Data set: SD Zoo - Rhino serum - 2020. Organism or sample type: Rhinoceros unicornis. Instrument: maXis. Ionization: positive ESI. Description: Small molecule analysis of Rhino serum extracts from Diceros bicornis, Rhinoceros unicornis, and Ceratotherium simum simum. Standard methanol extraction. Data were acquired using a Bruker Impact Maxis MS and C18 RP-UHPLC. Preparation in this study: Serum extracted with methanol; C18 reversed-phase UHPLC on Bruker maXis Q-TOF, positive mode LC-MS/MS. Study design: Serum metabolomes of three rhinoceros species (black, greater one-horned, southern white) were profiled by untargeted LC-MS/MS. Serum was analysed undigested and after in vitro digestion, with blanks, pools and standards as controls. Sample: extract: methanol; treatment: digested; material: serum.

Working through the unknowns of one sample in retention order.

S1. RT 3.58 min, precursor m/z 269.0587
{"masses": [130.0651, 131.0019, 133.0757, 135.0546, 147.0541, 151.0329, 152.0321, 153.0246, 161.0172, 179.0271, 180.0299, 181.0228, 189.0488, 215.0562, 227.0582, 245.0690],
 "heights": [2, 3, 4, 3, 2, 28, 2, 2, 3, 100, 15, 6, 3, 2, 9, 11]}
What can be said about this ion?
Assigned ions: 179.0271 C8H7N2OS+, 151.0329 C7H7N2S+. Likely formula C11H12N2O4S ([M+H]+, ion C11H13N2O4S+). Confidence 0.75.

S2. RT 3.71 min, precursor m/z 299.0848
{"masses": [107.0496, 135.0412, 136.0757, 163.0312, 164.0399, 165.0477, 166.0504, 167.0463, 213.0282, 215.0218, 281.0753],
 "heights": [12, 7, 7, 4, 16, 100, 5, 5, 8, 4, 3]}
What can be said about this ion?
Unknown.

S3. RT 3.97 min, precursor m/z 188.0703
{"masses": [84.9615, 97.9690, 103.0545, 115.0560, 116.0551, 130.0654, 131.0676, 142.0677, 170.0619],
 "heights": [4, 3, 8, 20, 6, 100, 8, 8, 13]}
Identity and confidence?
Assigned ions: 130.0654 C9H8N+, 103.0545 C8H7+. Ion formula probably C11H10NO2+. Confidence 0.80.
